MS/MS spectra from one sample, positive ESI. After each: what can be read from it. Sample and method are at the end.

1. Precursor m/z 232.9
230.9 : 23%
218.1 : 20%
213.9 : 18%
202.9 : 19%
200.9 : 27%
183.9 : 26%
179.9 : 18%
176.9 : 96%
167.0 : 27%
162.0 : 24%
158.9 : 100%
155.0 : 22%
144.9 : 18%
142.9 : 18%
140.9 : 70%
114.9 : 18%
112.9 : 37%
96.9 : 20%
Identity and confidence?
Likely inorganic or metal-containing ion. Elutes at 797 s.

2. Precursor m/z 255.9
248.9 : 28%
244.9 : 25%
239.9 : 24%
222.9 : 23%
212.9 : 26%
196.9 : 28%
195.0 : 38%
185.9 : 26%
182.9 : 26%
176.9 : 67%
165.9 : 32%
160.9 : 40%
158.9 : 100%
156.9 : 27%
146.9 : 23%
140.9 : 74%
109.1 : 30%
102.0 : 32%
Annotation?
Likely inorganic or metal-containing ion. Elutes at 799 s.

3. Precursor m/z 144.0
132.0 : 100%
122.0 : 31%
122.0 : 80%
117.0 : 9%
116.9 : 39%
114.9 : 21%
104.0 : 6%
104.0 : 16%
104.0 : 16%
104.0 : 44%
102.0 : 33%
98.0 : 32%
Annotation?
Likely inorganic or metal-containing ion. Elutes at 799 s.

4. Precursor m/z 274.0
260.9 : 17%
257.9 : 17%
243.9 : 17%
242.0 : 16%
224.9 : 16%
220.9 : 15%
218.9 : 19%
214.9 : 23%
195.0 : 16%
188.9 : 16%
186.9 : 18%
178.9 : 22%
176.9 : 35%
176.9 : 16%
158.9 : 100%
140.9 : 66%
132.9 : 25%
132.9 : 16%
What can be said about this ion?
Likely inorganic or metal-containing ion. Elutes at 800 s.

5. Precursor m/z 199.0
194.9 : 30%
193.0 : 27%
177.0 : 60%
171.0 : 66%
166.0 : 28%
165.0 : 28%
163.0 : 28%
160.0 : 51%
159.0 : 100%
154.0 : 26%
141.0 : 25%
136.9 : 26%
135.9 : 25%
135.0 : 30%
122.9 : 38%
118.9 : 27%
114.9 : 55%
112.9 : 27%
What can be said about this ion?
Likely inorganic or metal-containing ion. Elutes at 800 s.

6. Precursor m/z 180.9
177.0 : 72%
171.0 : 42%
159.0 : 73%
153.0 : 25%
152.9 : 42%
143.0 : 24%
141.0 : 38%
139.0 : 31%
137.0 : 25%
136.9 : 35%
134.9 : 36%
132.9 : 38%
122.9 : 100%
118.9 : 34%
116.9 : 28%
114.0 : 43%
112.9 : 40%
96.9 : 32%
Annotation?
Likely inorganic or metal-containing ion. Elutes at 801 s.

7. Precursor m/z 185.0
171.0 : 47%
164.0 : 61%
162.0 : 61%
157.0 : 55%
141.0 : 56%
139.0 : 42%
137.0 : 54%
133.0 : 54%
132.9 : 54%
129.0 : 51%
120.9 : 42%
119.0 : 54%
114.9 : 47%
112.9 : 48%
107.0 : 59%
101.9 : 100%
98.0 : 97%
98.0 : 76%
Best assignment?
Likely inorganic or metal-containing ion. Elutes at 803 s.

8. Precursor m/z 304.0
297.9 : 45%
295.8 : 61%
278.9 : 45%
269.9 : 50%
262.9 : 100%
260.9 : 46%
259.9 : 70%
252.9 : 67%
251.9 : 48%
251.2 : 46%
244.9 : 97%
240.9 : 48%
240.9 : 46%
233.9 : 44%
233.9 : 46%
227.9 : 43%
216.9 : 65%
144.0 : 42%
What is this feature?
Likely inorganic or metal-containing ion. Elutes at 804 s.

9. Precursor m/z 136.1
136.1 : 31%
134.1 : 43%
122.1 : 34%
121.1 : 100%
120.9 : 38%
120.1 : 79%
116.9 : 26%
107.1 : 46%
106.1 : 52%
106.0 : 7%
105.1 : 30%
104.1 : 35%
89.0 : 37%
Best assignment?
Ion formula probably C9H14N+. Elutes at 806 s.

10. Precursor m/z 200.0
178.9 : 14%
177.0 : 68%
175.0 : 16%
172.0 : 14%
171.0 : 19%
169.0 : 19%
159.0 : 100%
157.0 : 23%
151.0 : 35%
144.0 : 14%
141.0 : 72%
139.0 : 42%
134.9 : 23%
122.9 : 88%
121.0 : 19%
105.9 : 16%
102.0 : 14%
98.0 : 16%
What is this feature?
Likely inorganic or metal-containing ion. Elutes at 808 s.

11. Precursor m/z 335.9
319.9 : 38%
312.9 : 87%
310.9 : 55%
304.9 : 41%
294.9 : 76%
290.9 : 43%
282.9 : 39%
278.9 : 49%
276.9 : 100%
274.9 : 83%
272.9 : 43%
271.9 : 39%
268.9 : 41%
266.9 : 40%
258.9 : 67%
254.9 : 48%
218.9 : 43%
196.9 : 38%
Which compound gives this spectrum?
Likely inorganic or metal-containing ion. Elutes at 808 s.

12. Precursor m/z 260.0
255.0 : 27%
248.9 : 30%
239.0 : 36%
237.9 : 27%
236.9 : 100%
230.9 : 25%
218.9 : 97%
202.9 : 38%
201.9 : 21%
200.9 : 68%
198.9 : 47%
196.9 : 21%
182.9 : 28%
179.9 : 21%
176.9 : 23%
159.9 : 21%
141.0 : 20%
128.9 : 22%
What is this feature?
Likely inorganic or metal-containing ion. Elutes at 809 s.

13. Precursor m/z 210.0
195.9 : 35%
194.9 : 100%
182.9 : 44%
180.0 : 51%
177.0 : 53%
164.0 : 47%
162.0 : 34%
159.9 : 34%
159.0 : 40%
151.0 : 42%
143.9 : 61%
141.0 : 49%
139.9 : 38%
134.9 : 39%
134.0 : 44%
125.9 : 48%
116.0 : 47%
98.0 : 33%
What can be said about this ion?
Likely inorganic or metal-containing ion. Elutes at 810 s.

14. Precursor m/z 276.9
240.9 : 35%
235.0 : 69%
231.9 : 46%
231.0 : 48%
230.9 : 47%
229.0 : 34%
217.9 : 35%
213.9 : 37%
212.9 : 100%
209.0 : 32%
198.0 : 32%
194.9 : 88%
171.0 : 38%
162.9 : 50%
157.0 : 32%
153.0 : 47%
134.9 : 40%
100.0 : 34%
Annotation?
Likely inorganic or metal-containing ion. Elutes at 812 s.

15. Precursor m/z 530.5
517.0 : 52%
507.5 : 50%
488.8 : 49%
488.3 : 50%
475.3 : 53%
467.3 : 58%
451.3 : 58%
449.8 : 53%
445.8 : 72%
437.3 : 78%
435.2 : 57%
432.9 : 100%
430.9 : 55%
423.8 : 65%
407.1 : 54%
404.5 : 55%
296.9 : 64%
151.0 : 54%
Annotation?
Likely inorganic or metal-containing ion. Elutes at 814 s.

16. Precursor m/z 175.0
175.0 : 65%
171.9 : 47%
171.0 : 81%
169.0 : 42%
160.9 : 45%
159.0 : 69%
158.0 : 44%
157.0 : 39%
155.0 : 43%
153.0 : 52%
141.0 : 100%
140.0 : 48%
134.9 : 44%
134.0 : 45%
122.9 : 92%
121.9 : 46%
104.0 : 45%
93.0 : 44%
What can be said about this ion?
Likely inorganic or metal-containing ion. Elutes at 815 s.

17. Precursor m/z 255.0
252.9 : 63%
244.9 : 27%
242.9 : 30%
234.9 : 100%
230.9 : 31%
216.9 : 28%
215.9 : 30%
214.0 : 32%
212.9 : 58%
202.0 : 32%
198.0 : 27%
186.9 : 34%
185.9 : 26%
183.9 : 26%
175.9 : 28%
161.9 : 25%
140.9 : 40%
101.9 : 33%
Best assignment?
Likely inorganic or metal-containing ion. Elutes at 817 s.

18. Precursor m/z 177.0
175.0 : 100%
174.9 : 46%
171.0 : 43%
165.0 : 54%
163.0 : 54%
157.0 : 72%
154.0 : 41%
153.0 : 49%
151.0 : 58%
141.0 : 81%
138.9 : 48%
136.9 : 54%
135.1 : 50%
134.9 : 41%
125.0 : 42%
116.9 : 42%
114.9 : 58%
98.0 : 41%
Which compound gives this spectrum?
Likely inorganic or metal-containing ion. Elutes at 819 s.

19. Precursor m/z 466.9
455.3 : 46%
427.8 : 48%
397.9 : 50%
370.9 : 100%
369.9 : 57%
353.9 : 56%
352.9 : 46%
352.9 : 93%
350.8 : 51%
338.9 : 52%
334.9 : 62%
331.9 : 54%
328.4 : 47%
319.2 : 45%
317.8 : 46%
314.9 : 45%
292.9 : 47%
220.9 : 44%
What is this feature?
Likely inorganic or metal-containing ion. Elutes at 821 s.

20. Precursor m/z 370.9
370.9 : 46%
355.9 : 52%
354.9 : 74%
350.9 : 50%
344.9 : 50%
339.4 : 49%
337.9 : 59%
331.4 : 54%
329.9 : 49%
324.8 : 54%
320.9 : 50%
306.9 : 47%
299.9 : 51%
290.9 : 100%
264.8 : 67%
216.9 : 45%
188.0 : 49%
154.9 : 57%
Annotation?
Likely inorganic or metal-containing ion. Elutes at 821 s.

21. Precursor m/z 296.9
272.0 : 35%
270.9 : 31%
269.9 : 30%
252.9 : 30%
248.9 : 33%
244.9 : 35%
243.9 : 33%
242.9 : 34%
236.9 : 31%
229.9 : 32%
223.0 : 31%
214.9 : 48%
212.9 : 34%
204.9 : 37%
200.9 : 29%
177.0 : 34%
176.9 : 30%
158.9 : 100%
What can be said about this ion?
Likely inorganic or metal-containing ion. Elutes at 822 s.

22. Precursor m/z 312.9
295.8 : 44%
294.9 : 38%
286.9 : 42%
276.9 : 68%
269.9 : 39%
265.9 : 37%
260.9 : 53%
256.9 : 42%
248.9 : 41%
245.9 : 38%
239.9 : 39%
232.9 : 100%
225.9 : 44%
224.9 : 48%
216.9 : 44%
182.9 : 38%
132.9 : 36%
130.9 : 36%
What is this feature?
Likely inorganic or metal-containing ion. Elutes at 823 s.

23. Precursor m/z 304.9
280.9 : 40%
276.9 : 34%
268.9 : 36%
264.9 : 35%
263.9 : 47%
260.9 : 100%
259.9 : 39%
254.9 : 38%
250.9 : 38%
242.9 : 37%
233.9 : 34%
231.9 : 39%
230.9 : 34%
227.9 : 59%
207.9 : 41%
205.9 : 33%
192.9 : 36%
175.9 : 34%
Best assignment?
Likely inorganic or metal-containing ion. Elutes at 823 s.

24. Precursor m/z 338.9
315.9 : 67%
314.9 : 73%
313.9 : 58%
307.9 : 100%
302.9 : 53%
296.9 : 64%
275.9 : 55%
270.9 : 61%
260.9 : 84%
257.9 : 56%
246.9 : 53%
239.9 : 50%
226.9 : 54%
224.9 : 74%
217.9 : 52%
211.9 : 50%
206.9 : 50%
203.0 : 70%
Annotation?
Likely inorganic or metal-containing ion. Elutes at 831 s.

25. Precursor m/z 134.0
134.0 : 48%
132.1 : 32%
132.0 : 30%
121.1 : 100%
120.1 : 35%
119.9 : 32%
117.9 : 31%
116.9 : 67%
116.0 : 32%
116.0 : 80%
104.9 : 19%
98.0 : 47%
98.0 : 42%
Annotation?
Likely inorganic or metal-containing ion. This scan alone may not settle the call. Elutes at 832 s.

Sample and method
Organism: Homo sapiens
Mass spectrometer: maXis
Preparation in this study: Sputum extracted sequentially with ethyl acetate then methanol, dried, redissolved in methanol. Bruker maXis qTOF, water/acetonitrile gradient with 0.1% formic acid, positive mode data-dependent MS/MS.
Sample: material: sputum; clinical group: cystic fibrosis; extract: ethyl acetate then methanol; method: maXis qTOF, positive mode
Title: 4y longitudinal
Accession: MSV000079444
